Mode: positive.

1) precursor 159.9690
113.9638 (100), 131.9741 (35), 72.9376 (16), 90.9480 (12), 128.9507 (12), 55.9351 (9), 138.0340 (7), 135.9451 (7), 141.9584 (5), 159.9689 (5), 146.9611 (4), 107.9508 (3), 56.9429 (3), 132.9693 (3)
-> Likely inorganic or metal-containing ion. (p = 0.80). It comes off at 51 s.

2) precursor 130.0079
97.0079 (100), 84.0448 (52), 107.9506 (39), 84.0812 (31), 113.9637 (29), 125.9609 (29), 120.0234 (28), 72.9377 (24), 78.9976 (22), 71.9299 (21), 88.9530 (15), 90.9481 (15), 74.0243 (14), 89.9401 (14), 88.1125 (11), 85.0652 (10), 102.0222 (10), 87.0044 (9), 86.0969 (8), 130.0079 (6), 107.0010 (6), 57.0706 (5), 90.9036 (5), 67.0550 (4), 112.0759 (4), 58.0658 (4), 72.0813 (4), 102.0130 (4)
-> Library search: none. No confident formula. It comes off at 44 s.

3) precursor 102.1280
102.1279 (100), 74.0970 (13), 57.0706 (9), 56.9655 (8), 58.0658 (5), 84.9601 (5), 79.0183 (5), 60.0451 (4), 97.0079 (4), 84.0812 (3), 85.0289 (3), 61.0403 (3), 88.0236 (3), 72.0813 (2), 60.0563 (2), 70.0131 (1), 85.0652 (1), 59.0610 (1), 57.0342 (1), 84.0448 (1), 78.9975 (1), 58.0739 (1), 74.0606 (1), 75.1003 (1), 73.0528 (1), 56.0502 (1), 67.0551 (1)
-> Tentatively Triethylamine, CCN(CC)CC (C6H15N, [M+H]+). It comes off at 44 s.

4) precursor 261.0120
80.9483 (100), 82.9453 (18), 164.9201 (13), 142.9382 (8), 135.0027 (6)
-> Likely inorganic or metal-containing ion. This scan alone may not settle the call. (p = 0.78). It comes off at 40 s.

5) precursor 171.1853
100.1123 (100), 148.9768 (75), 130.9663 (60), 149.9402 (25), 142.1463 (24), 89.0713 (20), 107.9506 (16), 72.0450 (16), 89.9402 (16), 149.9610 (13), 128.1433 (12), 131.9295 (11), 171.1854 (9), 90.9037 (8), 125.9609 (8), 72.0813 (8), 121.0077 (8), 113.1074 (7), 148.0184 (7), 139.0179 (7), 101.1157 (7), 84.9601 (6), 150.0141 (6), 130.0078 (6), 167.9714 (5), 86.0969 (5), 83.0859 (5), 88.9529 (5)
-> The ion is C10H23N2+. This scan alone may not settle the call. Some main peaks are unassigned, so the spectrum may be mixed. It comes off at 48 s.

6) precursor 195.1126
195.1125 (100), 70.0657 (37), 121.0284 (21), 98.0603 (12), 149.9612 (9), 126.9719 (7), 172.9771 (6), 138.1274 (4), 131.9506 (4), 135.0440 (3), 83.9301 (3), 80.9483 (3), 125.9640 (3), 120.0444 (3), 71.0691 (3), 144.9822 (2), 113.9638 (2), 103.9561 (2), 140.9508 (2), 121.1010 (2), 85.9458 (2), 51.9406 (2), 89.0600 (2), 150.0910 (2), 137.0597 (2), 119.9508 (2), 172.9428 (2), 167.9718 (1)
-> Ion formula probably C10H15N2O2+. (p = 0.82). It comes off at 45 s.
Candidates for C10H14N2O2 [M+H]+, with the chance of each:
  O=C1C2CCCN2C(=O)C2CCCN12 0.40
  not listed 0.60
Peak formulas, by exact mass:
  70.0657 C4H8N+
  98.0603 C5H8NO+ (C5H7NO lost)
  120.0444 C7H6NO+ (C3H9NO lost)
  121.0284 C7H5O2+ (C3H10N2 lost)
  121.1010 C9H13+ (CH2N2O2 lost)
  135.0440 C8H7O2+ (C2H8N2 lost)
  137.0597 C8H9O2+ (C2H6N2 lost)
  150.0910 C9H12NO+ (CH3NO lost)
  195.1125 C10H15N2O2+ precursor

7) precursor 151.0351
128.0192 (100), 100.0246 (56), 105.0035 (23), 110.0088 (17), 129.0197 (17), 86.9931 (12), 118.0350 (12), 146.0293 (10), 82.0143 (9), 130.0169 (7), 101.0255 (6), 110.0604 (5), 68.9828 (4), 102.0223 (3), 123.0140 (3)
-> Likely magnesium adduct ion: MgC5H7N2O2+. (p = 0.79). It comes off at 41 s.

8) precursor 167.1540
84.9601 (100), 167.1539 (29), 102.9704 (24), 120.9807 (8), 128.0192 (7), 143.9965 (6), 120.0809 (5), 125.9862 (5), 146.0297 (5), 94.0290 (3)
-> Ion formula probably C10H19N2+. The call may need more than this one scan. Some main peaks are unassigned, so the spectrum may be mixed. It comes off at 40 s.

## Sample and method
Organism: Homo sapiens
Mass spectrometer: Q Exactive
Run details: material: blood plasma
Title: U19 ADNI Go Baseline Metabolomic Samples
Keywords: plasma
MassIVE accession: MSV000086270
